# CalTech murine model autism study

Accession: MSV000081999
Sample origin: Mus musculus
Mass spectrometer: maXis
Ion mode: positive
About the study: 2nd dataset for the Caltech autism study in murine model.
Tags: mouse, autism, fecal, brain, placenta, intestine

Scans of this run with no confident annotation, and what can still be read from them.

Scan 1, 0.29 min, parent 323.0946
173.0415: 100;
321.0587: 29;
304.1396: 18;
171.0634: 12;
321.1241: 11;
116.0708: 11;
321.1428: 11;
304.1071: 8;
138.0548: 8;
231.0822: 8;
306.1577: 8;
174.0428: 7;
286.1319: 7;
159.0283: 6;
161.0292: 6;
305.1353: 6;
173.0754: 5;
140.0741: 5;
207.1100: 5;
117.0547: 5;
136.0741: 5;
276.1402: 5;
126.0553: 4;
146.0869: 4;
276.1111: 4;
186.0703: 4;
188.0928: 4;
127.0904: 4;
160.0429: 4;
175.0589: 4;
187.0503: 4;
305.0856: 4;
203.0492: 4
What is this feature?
Low-mass fragments fit 138.0548 C7H8NO2+, 116.0708 C5H10NO2+. No confident formula. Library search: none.

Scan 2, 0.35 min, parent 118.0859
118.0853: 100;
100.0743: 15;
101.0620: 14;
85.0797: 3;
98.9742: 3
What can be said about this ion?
Composition C5H12NO2+; not identified further. A better scan would help confirm this.

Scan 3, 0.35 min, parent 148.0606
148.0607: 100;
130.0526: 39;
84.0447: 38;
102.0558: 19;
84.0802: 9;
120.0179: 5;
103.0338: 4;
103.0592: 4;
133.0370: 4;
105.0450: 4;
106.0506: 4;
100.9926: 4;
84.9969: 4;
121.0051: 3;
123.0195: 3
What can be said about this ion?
Composition C5H10NO4+; not identified further. A better scan would help confirm this.

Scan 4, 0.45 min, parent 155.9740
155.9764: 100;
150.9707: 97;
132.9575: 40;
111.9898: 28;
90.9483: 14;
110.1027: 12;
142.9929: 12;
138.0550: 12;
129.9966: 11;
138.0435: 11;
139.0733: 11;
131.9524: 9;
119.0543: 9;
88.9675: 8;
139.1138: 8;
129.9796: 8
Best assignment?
Likely inorganic or metal-containing ion. (p = 0.80)

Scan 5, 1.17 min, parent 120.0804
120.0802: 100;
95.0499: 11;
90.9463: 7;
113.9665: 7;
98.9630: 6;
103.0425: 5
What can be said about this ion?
Composition C8H10N+; not identified further. Possibly formed in the source.

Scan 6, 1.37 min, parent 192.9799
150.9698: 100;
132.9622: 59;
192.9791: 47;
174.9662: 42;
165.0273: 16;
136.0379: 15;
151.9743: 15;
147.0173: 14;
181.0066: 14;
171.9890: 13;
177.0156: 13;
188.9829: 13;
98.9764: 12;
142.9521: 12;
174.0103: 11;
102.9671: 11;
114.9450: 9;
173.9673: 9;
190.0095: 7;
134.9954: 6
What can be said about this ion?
Likely inorganic or metal-containing ion. (p = 0.65)

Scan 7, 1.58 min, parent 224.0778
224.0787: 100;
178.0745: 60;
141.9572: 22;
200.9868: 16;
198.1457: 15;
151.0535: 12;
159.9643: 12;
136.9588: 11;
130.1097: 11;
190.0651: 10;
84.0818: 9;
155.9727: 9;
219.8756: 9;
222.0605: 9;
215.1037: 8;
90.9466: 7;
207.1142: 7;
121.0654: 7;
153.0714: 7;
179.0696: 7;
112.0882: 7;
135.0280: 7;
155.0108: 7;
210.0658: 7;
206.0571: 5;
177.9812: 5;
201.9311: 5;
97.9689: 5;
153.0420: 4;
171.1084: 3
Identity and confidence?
Best ion formula, uncertain: C8H10N5O3+. The call may need more than this one scan.

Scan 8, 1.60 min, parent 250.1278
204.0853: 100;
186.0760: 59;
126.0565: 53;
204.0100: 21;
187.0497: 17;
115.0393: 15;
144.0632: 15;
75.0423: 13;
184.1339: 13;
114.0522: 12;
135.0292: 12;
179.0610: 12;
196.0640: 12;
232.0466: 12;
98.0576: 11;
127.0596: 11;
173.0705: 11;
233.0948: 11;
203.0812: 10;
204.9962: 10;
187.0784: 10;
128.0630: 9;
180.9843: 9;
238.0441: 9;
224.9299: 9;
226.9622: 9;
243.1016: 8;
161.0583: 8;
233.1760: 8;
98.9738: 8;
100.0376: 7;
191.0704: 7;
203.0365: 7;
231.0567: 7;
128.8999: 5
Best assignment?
Composition C10H20NO6+; not identified further. A better scan would help confirm this.

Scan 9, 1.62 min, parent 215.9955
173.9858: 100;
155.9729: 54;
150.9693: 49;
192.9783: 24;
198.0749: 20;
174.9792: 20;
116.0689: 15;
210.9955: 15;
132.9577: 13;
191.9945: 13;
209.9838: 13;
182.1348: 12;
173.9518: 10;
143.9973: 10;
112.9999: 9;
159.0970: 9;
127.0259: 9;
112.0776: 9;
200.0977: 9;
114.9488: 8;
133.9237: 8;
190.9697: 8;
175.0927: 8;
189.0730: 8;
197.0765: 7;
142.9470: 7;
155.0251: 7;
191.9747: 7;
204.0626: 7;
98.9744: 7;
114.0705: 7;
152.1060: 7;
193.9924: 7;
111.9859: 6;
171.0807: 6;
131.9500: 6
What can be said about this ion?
Likely inorganic or metal-containing ion. A better scan would help confirm this. (p = 0.78)

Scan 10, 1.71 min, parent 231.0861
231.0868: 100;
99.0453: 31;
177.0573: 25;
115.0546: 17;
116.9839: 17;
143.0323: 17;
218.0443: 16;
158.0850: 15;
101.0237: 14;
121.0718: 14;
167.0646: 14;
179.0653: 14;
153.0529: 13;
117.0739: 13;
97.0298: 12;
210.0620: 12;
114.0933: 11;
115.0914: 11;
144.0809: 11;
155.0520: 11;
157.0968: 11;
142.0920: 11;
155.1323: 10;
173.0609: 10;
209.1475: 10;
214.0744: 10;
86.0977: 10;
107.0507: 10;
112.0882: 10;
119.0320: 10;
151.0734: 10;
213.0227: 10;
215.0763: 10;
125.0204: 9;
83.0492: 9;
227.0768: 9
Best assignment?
Low-mass fragments fit 157.0968 C7H13N2O2+, 115.0546 C9H7+, 101.0237 C4H5O3+, 83.0492 C5H7O+. No confident formula. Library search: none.

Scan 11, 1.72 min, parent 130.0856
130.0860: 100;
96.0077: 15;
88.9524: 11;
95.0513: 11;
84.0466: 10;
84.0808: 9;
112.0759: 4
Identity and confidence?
Best ion formula, uncertain: C6H12NO2+. Possibly formed in the source.

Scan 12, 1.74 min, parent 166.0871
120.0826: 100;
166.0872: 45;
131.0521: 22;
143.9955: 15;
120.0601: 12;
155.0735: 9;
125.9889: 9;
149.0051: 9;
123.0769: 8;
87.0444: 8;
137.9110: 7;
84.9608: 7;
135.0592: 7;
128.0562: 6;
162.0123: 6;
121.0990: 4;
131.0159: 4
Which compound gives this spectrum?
Neutral losses: CH2O2 to 120.0826. Low-mass fragments fit 87.0444 C4H7O2+. No confident formula. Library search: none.

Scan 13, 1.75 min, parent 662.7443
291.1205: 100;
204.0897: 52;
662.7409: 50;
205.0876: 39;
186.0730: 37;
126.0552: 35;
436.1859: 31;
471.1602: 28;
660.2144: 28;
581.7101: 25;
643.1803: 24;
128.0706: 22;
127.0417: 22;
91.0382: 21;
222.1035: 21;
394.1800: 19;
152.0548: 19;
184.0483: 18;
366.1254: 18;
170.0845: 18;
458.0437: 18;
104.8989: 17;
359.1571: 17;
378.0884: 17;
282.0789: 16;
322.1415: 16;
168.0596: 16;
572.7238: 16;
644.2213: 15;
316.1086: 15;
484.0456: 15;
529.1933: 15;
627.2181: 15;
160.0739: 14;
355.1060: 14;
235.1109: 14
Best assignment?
Low-mass fragments fit 128.0706 C6H10NO2+, 126.0552 C6H8NO2+. No confident formula. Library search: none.

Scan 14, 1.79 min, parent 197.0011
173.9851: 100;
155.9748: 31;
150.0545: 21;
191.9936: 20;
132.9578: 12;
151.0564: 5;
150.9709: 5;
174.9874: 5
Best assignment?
Likely inorganic or metal-containing ion. (p = 0.80)

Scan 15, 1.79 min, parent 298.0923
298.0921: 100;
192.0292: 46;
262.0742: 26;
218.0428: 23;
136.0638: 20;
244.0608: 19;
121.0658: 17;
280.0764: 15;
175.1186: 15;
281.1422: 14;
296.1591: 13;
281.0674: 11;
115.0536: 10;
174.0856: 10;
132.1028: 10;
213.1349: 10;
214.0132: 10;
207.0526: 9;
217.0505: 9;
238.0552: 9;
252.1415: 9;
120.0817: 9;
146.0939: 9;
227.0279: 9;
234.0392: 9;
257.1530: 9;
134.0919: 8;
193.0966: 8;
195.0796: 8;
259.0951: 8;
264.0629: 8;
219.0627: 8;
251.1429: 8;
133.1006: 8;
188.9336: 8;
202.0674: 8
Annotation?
Neutral losses: 3 H2O to 244.0608. No confident formula. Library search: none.
